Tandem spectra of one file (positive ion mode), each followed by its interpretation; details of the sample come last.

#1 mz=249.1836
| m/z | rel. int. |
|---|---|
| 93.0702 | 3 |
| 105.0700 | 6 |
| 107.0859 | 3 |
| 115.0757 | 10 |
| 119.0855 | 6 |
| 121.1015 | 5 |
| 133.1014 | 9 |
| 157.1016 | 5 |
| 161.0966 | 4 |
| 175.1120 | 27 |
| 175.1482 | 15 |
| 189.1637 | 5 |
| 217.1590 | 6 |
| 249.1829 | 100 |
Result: Likely formula C14H26O2 ([M+Na]+, ion C14H26NaO2+). Another ion of the same compound would help confirm this. RT 4.8 min.
Peaks:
- 249.1829 precursor
- 189.1637 C14H21+
- 175.1482 C13H19+
- 133.1014 C10H13+
- 121.1015 C9H13+
- 119.0855 C9H11+
- 115.0757 C6H11O2+
- 107.0859 C8H11+
- 105.0700 C8H9+
- 93.0702 C7H9+

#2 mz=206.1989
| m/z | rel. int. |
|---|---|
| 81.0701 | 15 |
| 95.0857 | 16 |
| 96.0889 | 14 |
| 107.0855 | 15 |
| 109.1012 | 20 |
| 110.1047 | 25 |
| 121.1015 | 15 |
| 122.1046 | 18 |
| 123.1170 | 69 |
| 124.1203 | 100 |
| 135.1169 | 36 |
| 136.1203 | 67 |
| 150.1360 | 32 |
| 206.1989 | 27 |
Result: Neutral losses: C4H8 to 150.1360. RT 4.5 min.

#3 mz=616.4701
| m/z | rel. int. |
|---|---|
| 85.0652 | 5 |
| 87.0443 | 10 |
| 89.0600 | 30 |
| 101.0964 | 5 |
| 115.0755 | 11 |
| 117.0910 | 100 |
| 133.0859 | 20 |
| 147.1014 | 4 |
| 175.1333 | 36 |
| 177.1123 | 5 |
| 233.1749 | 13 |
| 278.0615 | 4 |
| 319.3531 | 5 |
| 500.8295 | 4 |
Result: By mass alone: 133.0859 C6H13O3+, 117.0910 C6H13O2+, 115.0755 C6H11O2+, 101.0964 C6H13O+, 89.0600 C4H9O2+, 87.0443 C4H7O2+. RT 4.5 min.

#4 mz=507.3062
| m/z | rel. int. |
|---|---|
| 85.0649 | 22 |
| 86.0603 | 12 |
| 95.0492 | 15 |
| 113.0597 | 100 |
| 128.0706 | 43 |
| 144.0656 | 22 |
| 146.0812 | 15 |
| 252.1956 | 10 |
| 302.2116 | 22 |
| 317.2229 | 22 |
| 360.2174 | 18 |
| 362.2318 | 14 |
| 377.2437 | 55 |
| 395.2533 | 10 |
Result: Best ion formula, uncertain: C27H43N2O7+. RT 4.2 min.
Peaks:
- 395.2533 C21H35N2O5+
- 377.2437 C21H33N2O4+
- 362.2318 C21H32NO4+
- 360.2174 C21H30NO4+
- 317.2229 C19H29N2O2+
- 302.2116 C19H28NO2+
- 252.1956 C15H26NO2+
- 146.0812 C6H12NO3+
- 144.0656 C6H10NO3+
- 128.0706 C6H10NO2+
- 113.0597 C6H9O2+
- 95.0492 C6H7O+
- 86.0603 C4H8NO+
- 85.0649 C5H9O+

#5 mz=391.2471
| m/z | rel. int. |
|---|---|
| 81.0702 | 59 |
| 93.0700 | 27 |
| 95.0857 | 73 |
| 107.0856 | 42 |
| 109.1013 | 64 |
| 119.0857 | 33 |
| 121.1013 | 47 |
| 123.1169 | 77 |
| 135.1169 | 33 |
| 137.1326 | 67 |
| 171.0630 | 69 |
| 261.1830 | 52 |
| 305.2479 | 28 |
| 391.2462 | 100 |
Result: Best ion formula, uncertain: C23H35O5+. A better scan would help confirm this. RT 4.7 min.
Peaks:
- 391.2462 precursor
- 305.2479 C20H33O2+
- 137.1326 C10H17+
- 135.1169 C10H15+
- 123.1169 C9H15+
- 121.1013 C9H13+
- 119.0857 C9H11+
- 109.1013 C8H13+
- 107.0856 C8H11+
- 95.0857 C7H11+
- 93.0700 C7H9+
- 81.0702 C6H9+

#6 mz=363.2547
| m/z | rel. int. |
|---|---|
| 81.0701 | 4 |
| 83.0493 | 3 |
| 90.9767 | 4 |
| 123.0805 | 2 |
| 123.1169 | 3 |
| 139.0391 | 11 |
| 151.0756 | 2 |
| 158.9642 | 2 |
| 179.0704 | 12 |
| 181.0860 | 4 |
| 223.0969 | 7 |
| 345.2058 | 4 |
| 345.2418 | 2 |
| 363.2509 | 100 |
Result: Candidate ion formulas, none certain: C22H35O4+ (score 0.71, explains 82%). Under C22H35O4+: fragments: 345.2418 C22H33O3+, 223.0969 C12H15O4+, 181.0860 C10H13O3+, 179.0704 C10H11O3+, 151.0756 C9H11O2+, 139.0391 C7H7O3+, 123.1169 C9H15+, 123.0805 C8H11O+, 83.0493 C5H7O+, 81.0701 C6H9+. RT 4.3 min.

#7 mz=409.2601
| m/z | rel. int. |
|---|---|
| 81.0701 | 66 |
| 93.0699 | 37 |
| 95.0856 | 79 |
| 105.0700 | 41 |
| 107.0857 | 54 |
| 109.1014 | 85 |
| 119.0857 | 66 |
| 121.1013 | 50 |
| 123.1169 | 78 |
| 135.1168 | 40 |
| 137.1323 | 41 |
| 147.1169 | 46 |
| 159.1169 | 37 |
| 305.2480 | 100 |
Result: Best ion formula, uncertain: C23H37O6+. Another ion of the same compound would help confirm this. RT 4.7 min.
Peaks:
- 305.2480 C20H33O2+
- 159.1169 C12H15+
- 147.1169 C11H15+
- 137.1323 C10H17+
- 135.1168 C10H15+
- 123.1169 C9H15+
- 121.1013 C9H13+
- 119.0857 C9H11+
- 109.1014 C8H13+
- 107.0857 C8H11+
- 105.0700 C8H9+
- 95.0856 C7H11+
- 93.0699 C7H9+
- 81.0701 C6H9+

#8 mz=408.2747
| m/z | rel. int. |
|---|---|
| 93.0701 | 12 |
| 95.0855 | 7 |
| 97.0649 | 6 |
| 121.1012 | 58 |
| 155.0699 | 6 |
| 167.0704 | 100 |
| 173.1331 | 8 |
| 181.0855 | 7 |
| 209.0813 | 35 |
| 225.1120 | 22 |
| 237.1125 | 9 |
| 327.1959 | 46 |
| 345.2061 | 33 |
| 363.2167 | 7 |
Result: Best ion formula, uncertain: C23H38NO5+. RT 5.0 min.
Peaks:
- 363.2167 C21H31O5+
- 345.2061 C21H29O4+
- 327.1959 C21H27O3+
- 237.1125 C13H17O4+
- 225.1120 C12H17O4+
- 209.0813 C11H13O4+
- 181.0855 C10H13O3+
- 173.1331 C13H17+
- 167.0704 C9H11O3+
- 155.0699 C8H11O3+
- 121.1012 C9H13+
- 97.0649 C6H9O+
- 95.0855 C7H11+
- 93.0701 C7H9+

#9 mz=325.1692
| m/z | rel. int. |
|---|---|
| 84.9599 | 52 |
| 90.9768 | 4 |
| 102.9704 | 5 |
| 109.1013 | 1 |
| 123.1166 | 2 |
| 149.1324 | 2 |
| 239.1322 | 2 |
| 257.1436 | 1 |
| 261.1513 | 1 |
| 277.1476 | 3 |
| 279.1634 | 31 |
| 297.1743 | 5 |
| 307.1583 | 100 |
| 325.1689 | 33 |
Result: Probably not a sample metabolite as such: calcium adduct ion, CaC16H29O4+. RT 4.2 min.

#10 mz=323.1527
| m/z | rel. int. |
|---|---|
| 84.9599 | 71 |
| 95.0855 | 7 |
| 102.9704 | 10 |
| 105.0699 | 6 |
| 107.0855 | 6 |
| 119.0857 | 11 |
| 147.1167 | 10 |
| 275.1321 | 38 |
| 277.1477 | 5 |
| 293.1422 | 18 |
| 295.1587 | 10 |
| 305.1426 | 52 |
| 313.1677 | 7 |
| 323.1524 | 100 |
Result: Neutral losses: H2O to 305.1426, CO to 295.1587, CH2O to 293.1422. By mass alone: 147.1167 C11H15+, 119.0857 C9H11+, 107.0855 C8H11+, 105.0699 C8H9+, 95.0855 C7H11+. RT 4.6 min.

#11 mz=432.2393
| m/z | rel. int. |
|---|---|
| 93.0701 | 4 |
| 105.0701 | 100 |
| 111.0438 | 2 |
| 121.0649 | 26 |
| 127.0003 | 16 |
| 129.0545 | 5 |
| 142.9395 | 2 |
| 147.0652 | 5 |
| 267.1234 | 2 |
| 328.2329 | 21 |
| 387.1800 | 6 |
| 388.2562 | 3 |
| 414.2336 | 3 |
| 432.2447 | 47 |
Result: Best ion formula, uncertain: C24H34NO6+. RT 4.4 min.
Peaks:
- 387.1800 C22H27O6+
- 147.0652 C6H11O4+
- 129.0545 C6H9O3+
- 121.0649 C8H9O+
- 105.0701 C8H9+

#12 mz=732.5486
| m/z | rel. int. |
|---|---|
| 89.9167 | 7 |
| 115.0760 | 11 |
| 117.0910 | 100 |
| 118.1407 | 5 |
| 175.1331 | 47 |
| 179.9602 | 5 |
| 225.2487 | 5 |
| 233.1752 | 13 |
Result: [M+NH4]+ of C36H74O13, probably PPG (12), CC(O)COC(C)COC(C)COC(C)COC(C)COC(C)COC(C)COC(C)COC(C)COC(C)COC(C)COC(C)CO. RT 4.9 min.
Candidates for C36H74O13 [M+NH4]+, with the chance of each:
- PPG (12), CC(O)COC(C)COC(C)COC(C)COC(C)COC(C)COC(C)COC(C)COC(C)COC(C)COC(C)COC(C)CO 0.87
- not listed 0.13
Peaks:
- 233.1752 C12H25O4+
- 175.1331 C9H19O3+
- 117.0910 C6H13O2+
- 115.0760 C6H11O2+

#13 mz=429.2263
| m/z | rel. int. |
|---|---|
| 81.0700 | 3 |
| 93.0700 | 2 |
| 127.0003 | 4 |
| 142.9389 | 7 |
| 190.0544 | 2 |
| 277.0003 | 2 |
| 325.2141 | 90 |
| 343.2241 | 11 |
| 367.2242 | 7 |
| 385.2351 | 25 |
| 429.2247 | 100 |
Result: Neutral losses: CO2 to 385.2351. Candidate ion formulas, none certain: C18H38O9P+ (score 0.25, explains 80%). RT 4.3 min.

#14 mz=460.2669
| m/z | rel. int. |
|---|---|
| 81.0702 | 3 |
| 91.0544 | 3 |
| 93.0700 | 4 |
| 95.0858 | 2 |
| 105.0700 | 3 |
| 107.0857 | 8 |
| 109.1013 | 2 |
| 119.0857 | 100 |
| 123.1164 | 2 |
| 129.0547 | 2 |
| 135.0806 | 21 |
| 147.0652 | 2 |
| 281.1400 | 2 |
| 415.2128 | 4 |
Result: By mass alone: 135.0806 C9H11O+, 119.0857 C9H11+, 107.0857 C8H11+. Candidate ion formulas, none certain: C21H38N3O8+ (score 0.14, explains 92%). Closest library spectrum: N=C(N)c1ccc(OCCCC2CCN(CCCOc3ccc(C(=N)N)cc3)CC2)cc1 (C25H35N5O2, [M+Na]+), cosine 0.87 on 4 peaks; too weak to name it. RT 4.8 min.

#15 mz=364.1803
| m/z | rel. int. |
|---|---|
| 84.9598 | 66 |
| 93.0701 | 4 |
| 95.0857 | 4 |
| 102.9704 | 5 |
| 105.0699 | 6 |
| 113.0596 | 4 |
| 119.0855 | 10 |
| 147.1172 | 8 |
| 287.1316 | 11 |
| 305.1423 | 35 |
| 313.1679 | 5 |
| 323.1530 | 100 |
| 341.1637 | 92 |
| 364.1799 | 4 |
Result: By mass alone: 147.1172 C11H15+, 119.0855 C9H11+, 105.0699 C8H9+. RT 4.8 min.

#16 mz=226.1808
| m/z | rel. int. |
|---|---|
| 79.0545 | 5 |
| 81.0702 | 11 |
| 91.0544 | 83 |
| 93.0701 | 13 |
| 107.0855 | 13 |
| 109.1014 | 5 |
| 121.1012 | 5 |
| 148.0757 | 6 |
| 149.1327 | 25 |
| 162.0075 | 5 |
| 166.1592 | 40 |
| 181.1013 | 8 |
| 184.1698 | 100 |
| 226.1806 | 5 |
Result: Best ion formula, uncertain: C13H24NO2+. This spectrum alone may not be enough to confirm it. RT 4.4 min.
Peaks:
- 226.1806 precursor
- 184.1698 C11H22NO+
- 166.1592 C11H20N+
- 149.1327 C11H17+
- 121.1012 C9H13+
- 109.1014 C8H13+
- 107.0855 C8H11+
- 93.0701 C7H9+
- 91.0544 C7H7+
- 81.0702 C6H9+
- 79.0545 C6H7+

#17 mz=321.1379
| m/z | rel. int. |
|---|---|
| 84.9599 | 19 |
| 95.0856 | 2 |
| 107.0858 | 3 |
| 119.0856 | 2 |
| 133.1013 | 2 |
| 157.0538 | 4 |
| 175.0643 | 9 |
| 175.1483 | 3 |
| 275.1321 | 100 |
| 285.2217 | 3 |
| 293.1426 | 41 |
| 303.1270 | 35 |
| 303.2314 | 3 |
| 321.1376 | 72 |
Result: Neutral losses: H2O to 303.1270, CO to 293.1426, CH2O2 to 275.1321. RT 4.3 min.

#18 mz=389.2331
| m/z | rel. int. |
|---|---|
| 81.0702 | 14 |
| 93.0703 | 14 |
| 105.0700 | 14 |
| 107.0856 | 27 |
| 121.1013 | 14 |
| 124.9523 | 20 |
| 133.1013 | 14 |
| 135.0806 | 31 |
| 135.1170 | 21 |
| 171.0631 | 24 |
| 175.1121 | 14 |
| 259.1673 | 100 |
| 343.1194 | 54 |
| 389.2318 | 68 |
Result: By mass alone: 135.1170 C10H15+, 135.0806 C9H11O+, 133.1013 C10H13+, 121.1013 C9H13+, 107.0856 C8H11+, 105.0700 C8H9+, 93.0703 C7H9+, 81.0702 C6H9+. RT 4.3 min.

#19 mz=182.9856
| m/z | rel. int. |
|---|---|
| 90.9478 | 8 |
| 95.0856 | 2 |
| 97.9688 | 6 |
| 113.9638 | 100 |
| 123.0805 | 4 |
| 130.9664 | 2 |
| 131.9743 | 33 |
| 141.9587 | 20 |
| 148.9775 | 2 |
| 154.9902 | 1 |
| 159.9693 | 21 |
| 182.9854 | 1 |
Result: Reads as inorganic or metal-containing ion. RT 5.0 min.

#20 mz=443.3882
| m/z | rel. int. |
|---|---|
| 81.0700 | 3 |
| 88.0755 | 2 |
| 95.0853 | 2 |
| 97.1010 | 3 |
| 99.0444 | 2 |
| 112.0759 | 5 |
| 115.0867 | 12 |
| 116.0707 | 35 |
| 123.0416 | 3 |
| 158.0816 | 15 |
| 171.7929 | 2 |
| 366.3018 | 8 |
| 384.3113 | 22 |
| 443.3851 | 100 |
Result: By mass alone: 158.0816 C7H12NO3+, 116.0707 C5H10NO2+, 115.0867 C5H11N2O+, 112.0759 C6H10NO+, 99.0444 C5H7O2+, 97.1010 C7H13+, 95.0853 C7H11+, 88.0755 C4H10NO+, 81.0700 C6H9+. RT 5.0 min.

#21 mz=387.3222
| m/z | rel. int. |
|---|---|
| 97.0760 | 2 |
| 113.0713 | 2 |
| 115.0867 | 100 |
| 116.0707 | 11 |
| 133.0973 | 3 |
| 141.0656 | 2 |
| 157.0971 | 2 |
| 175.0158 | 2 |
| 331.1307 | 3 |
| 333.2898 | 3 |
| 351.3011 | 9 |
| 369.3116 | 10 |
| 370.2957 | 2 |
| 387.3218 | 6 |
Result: Tentatively 3-hydroxyhexadecanoyl ornithine, CCCCCCCCCCCCCC(O)CC(=O)NC(CCCN)C(=O)O or a related isomer (C21H42N2O4, [M+H]+). RT 4.7 min.
Candidates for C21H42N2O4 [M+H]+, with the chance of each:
- 3-hydroxyhexadecanoyl ornithine, CCCCCCCCCCCCCC(O)CC(=O)NC(CCCN)C(=O)O 0.62
- not listed 0.38
Peaks:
- 387.3218 precursor
- 369.3116 C21H41N2O3+
- 351.3011 C21H39N2O2+
- 116.0707 C5H10NO2+
- 115.0867 C5H11N2O+

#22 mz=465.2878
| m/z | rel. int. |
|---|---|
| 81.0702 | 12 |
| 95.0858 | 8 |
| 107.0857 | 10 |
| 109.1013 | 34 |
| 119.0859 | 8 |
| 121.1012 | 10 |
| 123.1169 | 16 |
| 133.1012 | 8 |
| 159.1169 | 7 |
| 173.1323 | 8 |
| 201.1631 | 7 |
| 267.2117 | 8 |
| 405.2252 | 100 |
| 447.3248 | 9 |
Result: By mass alone: 173.1323 C13H17+, 159.1169 C12H15+, 133.1012 C10H13+, 123.1169 C9H15+, 121.1012 C9H13+, 119.0859 C9H11+, 109.1013 C8H13+, 107.0857 C8H11+, 95.0858 C7H11+, 81.0702 C6H9+. RT 4.4 min.

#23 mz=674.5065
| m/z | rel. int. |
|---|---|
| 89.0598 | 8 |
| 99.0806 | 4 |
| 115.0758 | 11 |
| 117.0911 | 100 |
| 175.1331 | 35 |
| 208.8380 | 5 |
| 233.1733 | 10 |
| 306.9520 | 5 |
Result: [M+NH4]+ of C33H68O12; best candidate, uncertain: PPG (11), CC(O)COC(C)COC(C)COC(C)COC(C)COC(C)COC(C)COC(C)COC(C)COC(C)COC(C)CO. RT 4.7 min.
Candidates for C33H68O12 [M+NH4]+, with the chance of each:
- PPG (11), CC(O)COC(C)COC(C)COC(C)COC(C)COC(C)COC(C)COC(C)COC(C)COC(C)COC(C)CO 0.70
- not listed 0.30
Peaks:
- 175.1331 C9H19O3+
- 117.0911 C6H13O2+
- 115.0758 C6H11O2+
- 99.0806 C6H11O+
- 89.0598 C4H9O2+

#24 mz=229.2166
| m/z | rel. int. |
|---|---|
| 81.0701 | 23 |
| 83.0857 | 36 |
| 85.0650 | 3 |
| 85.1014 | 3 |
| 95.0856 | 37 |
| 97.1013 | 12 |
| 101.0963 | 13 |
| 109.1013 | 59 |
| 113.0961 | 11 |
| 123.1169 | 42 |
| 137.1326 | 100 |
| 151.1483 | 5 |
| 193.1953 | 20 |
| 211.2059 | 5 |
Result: Likely formula C14H28O2 ([M+H]+, ion C14H29O2+). RT 4.7 min.
Peaks:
- 211.2059 C14H27O+
- 193.1953 C14H25+
- 151.1483 C11H19+
- 123.1169 C9H15+
- 113.0961 C7H13O+
- 109.1013 C8H13+
- 101.0963 C6H13O+
- 97.1013 C7H13+
- 95.0856 C7H11+
- 83.0857 C6H11+
- 81.0701 C6H9+

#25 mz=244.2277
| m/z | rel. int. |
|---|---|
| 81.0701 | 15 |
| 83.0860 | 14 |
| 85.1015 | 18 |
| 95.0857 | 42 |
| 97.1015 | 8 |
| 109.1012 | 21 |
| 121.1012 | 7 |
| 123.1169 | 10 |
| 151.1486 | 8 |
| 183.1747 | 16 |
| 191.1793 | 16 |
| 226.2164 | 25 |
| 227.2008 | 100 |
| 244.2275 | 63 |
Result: Tentatively N-lauroylethanolamine, CCCCCCCCCCCC(=O)NCCO or a related isomer (C14H29NO2, [M+H]+). RT 4.9 min.
Candidates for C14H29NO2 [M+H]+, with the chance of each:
- N-lauroylethanolamine, CCCCCCCCCCCC(=O)NCCO 0.51
- N-(3-hydroxypropyl)undecanamide, CCCCCCCCCCC(=O)NCCCO 0.11
- 2-aminoethyl dodecanoate, CCCCCCCCCCCC(=O)OCCN 0.05
- not listed 0.33
Peaks:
- 244.2275 precursor
- 227.2008 C14H27O2+
- 226.2164 C14H28NO+
- 191.1793 C14H23+
- 183.1747 C12H23O+
- 151.1486 C11H19+
- 123.1169 C9H15+
- 121.1012 C9H13+
- 109.1012 C8H13+
- 97.1015 C7H13+
- 95.0857 C7H11+
- 85.1015 C6H13+
- 83.0860 C6H11+
- 81.0701 C6H9+

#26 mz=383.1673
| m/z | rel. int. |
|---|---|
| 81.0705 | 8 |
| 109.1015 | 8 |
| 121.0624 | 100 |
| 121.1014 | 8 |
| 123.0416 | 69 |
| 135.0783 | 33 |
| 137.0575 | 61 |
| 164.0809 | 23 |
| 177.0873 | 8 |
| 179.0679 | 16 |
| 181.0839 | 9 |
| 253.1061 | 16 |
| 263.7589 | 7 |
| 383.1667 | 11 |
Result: Likely formula C17H28O8 ([M+Na]+, ion C17H28NaO8+). Another ion of the same compound would help confirm this. RT 4.9 min.
Peaks:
- 383.1667 precursor
- 181.0839 C8H14NaO3+
- 179.0679 C8H12NaO3+
- 137.0575 C6H10NaO2+
- 135.0783 C7H12NaO+
- 123.0416 C5H8NaO2+
- 121.1014 C9H13+
- 121.0624 C6H10NaO+
- 109.1015 C8H13+
- 81.0705 C6H9+

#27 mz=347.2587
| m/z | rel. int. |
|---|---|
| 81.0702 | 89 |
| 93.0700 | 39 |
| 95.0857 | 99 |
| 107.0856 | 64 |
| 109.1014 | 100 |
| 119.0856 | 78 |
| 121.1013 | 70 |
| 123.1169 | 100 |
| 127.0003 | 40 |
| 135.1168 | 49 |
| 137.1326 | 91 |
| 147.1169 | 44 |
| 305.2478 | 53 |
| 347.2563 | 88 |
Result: Neutral losses: C2H2O to 305.2478. Candidate ion formulas, none certain: C22H35O3+ (score 0.89, explains 96%). Under C22H35O3+: peaks explained: 305.2478 C20H33O2+, 147.1169 C11H15+, 137.1326 C10H17+, 135.1168 C10H15+, 123.1169 C9H15+, 121.1013 C9H13+, 119.0856 C9H11+, 109.1014 C8H13+, 107.0856 C8H11+, 95.0857 C7H11+, 93.0700 C7H9+, 81.0702 C6H9+. RT 4.7 min.

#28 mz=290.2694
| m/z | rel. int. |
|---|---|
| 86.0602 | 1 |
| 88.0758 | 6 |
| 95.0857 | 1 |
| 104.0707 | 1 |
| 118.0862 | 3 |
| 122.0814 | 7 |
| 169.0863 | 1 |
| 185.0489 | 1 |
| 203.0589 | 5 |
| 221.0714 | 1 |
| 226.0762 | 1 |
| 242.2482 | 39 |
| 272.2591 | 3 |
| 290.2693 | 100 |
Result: Likely formula C16H35NO3 ([M+H]+, ion C16H36NO3+). RT 4.4 min.
Candidates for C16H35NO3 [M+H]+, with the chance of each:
- N,N-bis(2-hydroxyethyl)dodecan-1-amine oxide, CCCCCCCCCCCC[N+]([O-])(CCO)CCO 0.46
- not listed 0.54
Peaks:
- 290.2693 precursor
- 272.2591 C16H34NO2+
- 242.2482 C15H32NO+
- 122.0814 C4H12NO3+
- 118.0862 C5H12NO2+
- 88.0758 C4H10NO+

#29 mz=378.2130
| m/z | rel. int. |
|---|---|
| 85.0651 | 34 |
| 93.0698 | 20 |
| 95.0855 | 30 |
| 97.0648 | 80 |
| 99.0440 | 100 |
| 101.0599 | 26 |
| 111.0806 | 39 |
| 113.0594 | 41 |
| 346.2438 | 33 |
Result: Likely formula C17H28O8 ([M+NH4]+, ion C17H32NO8+). RT 4.9 min.
Candidates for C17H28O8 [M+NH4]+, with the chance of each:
- C(OCC(COCC1CO1)(COCC1CO1)COCC1CO1)C1CO1 0.37
- CCC(=O)OCC(COC(=O)CC)(COC(=O)CC)COC(=O)CC 0.05
- not listed 0.58
Peaks:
- 113.0594 C6H9O2+
- 111.0806 C7H11O+
- 101.0599 C5H9O2+
- 99.0440 C5H7O2+
- 97.0648 C6H9O+
- 95.0855 C7H11+
- 93.0698 C7H9+
- 85.0651 C5H9O+

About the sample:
Sample origin: Eutypa lata
Instrument: Q Exactive
Preparation in this study: Fungal culture extracts analysed by LC-MS on a Q Exactive.
Sample metadata: extract: culture extract
Project: Fungal siderophores with iron-addition
Keywords: wine, fungus, siderophore, iron
Accession: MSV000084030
